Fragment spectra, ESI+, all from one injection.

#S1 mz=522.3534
98.9829(91) H4O4P+
109.1200(83)
128.0269(77)
143.0819(64)
162.0892(62)
184.0745(1000)
185.0750(129)
190.0140(67)
257.1608(69)
263.1311(63)
268.1174(65)
287.0905(62)
310.1301(64)
327.3528(66)
337.2737(69) C21H37O3+
339.2873(196) C21H39O3+
349.1761(78) C16H30O6P+
404.7555(81)
ID: Ion formula probably C26H53NO7P+. Likely class: Glycerophospholipids. Retention time: 397 s.

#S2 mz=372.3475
93.0682(119) C7H9+
107.0513(109)
109.1014(76) C8H13+
136.1183(81)
163.1517(76)
166.1233(74) C10H16NO+
249.2311(80)
260.1634(70)
263.9059(83)
269.1245(77)
283.2610(1000) C18H35O2+
284.2650(135)
305.0333(80)
309.2699(83)
310.3126(76) C20H40NO+
325.3242(86)
370.2413(77)
372.3493(115) precursor
ID: Ion formula probably C22H46NO3+. Retention time: 414 s.

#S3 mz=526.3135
51.0411(89)
81.0320(83) C5H5O+
86.0962(102) C5H12N+
88.0418(109)
98.0995(96)
98.9895(80)
125.0027(84)
137.1380(91)
173.0222(149)
180.1378(75) C11H18NO+
184.0709(827)
229.0796(82)
292.2022(82) C14H31NO3P+
341.3043(1000) C21H41O3+
342.3034(144)
343.3106(95)
355.2973(90)
387.1645(76)
ID: Tentatively the lipid LPS 18:0 (C24H48NO9P, [M+H]+). Retention time: 422 s.

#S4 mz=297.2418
81.0694(103) C6H9+
91.0530(78) C7H7+
93.0695(103) C7H9+
95.0850(357) C7H11+
96.0868(77)
97.1009(66) C7H13+
105.0721(64)
107.0863(89) C8H11+
109.1004(133) C8H13+
113.0590(79) C6H9O2+
121.1026(120) C9H13+
123.1153(64) C9H15+
135.1148(100)
163.1174(64)
169.1595(165) C11H21O+
183.1378(1000) C11H19O2+
184.1414(198)
251.2366(74) C17H31O+
ID: Ion C18H33O3+, likely [M+H]+ of C18H32O3; structure open. Retention time: 425 s.

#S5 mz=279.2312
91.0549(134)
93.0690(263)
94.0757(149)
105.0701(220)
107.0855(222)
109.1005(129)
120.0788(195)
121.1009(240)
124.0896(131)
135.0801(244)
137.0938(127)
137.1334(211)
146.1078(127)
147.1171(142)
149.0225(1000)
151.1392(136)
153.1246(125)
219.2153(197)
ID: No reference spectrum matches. No formula scored well. Fragments with one fitting formula: 147.1171 C11H15+, 137.1334 C10H17+. Retention time: 427 s.

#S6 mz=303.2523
81.0690(142) C6H9+
89.0625(97)
93.0695(119) C7H9+
95.0849(1000) C7H11+
103.0753(137) C5H11O2+
109.1006(655) C8H13+
123.1154(284) C9H15+
137.1318(163) C10H17+
138.1371(120)
191.1501(122)
193.1926(113)
211.2054(596) C14H27O+
212.2113(101)
229.2148(298) C14H29O2+
230.2157(132)
285.2405(516) C17H33O3+
286.2431(133)
287.2524(101)
ID: Ion C17H35O4+, likely [M+H]+ of C17H34O4; structure open. Likely class: Glycerolipids. Retention time: 432 s.

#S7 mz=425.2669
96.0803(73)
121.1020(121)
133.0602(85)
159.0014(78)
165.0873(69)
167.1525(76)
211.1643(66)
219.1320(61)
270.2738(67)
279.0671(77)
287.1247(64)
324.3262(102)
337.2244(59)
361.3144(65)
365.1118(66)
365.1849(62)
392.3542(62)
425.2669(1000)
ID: Ion formula probably C25H38NaO4+. Another ion of the same compound would help confirm this. Retention time: 452 s.

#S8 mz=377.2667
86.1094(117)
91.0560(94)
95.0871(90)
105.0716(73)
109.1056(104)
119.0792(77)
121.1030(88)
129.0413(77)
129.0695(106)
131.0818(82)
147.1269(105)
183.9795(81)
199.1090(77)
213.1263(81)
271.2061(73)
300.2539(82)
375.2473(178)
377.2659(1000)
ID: Composition C21H38NaO4+; not identified further. Another ion of the same compound would help confirm this. Retention time: 458 s.

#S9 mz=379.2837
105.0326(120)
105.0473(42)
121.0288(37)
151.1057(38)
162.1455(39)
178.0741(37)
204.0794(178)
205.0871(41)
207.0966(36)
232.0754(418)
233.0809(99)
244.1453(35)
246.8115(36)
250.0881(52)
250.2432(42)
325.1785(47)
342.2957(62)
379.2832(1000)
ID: Composition C21H40NaO4+; not identified further. Another ion of the same compound would help confirm this. Retention time: 484 s.

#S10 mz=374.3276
81.0704(250) C6H9+
95.0848(338) C7H11+
97.1017(342) C7H13+
98.1162(204)
109.1017(330) C8H13+
111.0775(255)
121.1003(678) C9H13+
123.1190(357)
135.1178(533) C10H15+
143.1425(219) C9H19O+
149.1333(639) C11H17+
151.1461(255)
163.1486(190) C12H19+
165.1635(203) C12H21+
205.1970(195) C15H25+
247.2428(737) C18H31+
265.2551(1000) C18H33O+
339.2914(579) C21H39O3+
ID: Ion C21H44NO4+, likely [M+NH4]+ of C21H40O4; structure open. Likely class: Glycerolipids. Retention time: 490 s.

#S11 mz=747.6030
86.0956(34) C5H12N+
106.0758(23)
111.1212(40)
156.0765(29) C4H15NO3P+
184.0749(138)
185.0795(38)
247.2578(22)
391.3185(23)
393.3022(21)
406.3036(27)
407.2942(44)
443.3138(22)
463.3282(25) C23H48N2O5P+
481.3344(24) C23H50N2O6P+
603.5425(43)
604.5500(38)
605.5542(70)
747.6013(1000) precursor
ID: Ion formula probably C41H84N2O7P+. Retention time: 516 s.

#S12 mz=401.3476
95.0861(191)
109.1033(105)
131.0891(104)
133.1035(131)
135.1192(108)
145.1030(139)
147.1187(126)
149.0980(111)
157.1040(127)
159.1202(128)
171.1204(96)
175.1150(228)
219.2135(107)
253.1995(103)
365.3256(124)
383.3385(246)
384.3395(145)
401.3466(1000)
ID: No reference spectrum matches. No formula scored well. Losses from the precursor: H2O to 383.3385, 2 H2O to 365.3256. Fragments with one fitting formula: 95.0861 C7H11+. Retention time: 535 s.

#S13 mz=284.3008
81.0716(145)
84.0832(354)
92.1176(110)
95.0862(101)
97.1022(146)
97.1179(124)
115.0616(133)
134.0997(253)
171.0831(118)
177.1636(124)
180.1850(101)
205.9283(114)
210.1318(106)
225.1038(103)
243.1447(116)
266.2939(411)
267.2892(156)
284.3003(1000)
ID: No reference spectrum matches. No formula scored well. Fragments with one fitting formula: 81.0716 C6H9+. Retention time: 557 s.

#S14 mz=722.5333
87.0463(1000)
108.0882(161)
117.0935(332)
145.0896(150)
157.1254(106)
175.1359(256)
184.0764(358) C12H10NO+
200.1276(177) C10H18NO3+
203.1320(412)
233.1788(305)
256.1927(98) C14H26NO3+
261.1703(226) C13H25O5+
291.2270(135)
309.2948(128)
319.2183(120)
341.1977(256) C18H29O6+
649.4317(120)
664.4860(101) C35H71NO8P+
ID: Ion formula probably C38H77NO9P+. Retention time: 568 s.

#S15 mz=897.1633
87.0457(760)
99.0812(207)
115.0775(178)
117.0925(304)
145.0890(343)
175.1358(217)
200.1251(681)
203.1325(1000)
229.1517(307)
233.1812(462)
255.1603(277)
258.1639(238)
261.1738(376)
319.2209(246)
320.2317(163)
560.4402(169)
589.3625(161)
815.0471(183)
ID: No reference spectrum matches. No formula scored well. Fragments with one fitting formula: 117.0925 C6H13O2+, 87.0457 C4H7O2+. Retention time: 617 s.

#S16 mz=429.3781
109.1018(129) C8H13+
135.0784(136)
137.1004(119)
139.0754(123) C8H11O2+
149.0977(195) C10H13O+
163.1122(288) C11H15O+
164.0844(131)
165.0921(1000) C10H13O2+
166.0979(215)
173.1316(139) C13H17+
177.0922(264) C11H13O2+
177.1288(123) C12H17O+
191.1075(216) C12H15O2+
205.1252(207)
206.1306(126)
215.1429(107) C15H19O+
427.3059(271)
429.3722(141) precursor
ID: Ion formula probably C29H49O2+. This spectrum alone may not be enough to confirm it. Retention time: 626 s.

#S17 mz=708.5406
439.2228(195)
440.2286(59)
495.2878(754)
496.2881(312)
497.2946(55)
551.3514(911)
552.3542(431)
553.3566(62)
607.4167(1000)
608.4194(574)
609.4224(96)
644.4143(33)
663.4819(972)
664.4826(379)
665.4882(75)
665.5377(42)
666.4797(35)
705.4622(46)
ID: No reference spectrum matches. Formula candidates: C41H74NO8+ (score 0.30, explains 90%). Losses from the precursor: C2H7N to 663.4819. Retention time: 657 s.

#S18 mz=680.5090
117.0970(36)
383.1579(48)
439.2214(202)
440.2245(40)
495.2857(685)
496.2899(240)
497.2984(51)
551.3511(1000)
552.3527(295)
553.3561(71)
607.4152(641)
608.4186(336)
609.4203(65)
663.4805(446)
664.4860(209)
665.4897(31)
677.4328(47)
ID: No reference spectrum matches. Formula candidates: C39H70NO8+ (score 0.43, explains 93%). Losses from the precursor: NH3 to 663.4805. Retention time: 657 s.

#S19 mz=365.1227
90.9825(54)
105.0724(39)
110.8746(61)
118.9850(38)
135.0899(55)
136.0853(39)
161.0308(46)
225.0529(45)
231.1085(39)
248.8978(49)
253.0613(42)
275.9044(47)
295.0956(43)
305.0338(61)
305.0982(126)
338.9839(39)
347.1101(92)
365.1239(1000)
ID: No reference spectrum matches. No formula scored well. Losses from the precursor: H2O to 347.1101, C2H4O2 to 305.0982. Retention time: 767 s.

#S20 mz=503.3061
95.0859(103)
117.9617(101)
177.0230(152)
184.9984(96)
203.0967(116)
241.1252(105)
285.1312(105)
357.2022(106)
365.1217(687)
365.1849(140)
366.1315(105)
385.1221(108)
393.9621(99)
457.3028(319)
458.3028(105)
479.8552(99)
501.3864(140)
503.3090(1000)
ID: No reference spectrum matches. No formula scored well. Losses from the precursor: CH2O2 to 457.3028. Fragments with one fitting formula: 95.0859 C7H11+. Retention time: 793 s.

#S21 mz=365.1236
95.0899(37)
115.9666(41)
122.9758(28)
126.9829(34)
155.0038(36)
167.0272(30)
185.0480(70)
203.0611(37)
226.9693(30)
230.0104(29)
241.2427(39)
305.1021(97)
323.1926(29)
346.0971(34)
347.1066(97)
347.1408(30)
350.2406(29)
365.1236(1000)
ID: Ion formula probably C19H17N4O4+. Retention time: 798 s.

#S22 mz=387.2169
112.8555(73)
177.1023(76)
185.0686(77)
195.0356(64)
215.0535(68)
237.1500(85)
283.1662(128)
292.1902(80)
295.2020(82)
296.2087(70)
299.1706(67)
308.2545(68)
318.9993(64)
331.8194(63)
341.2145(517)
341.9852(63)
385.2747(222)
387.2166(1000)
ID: Ion formula probably C23H31O5+. Retention time: 820 s.

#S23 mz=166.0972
83.0601(123) C4H7N2+
84.0611(72)
92.0527(71)
95.0677(63)
106.9086(43)
107.0607(88) C6H7N2+
107.9149(82)
108.0769(67)
108.9042(118)
109.0869(75)
112.8774(34)
124.0870(1000) C6H10N3+
125.0869(139)
125.9972(48)
135.1066(65)
146.0700(50)
147.9307(36)
148.0903(55)
ID: Ion formula probably C8H12N3O+. Retention time: 840 s.
Structure candidates for C8H11N3O [M+H]+, most likely first: CC(=O)Nc1nc(N)ccc1C (in silico), p=7%; CC(=O)Nc1ccc(C)c(N)n1 (in silico), p=3%; something else, p=90%

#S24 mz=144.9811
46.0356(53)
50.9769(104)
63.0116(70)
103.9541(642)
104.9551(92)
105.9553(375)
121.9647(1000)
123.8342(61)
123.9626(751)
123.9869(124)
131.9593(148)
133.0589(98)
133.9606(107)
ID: Likely inorganic or metal-containing ion. Retention time: 841 s.

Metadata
Organism or sample type: Homo sapiens
Acquired on: maXis
Study design: Human breast milk was extracted with different solvents (methanol and ethanol at 50% and 80%) to compare extraction efficiency. Samples were analysed by C18 reversed-phase UHPLC-MS/MS in positive mode.
Sample metadata: extract: 80% ethanol; material: breast milk; method: C18 RP-UHPLC, positive mode, maXis Impact
Data set: Breast Milk metabolomics - Solvent Screen - take 2
Keywords: human samples, breast milk
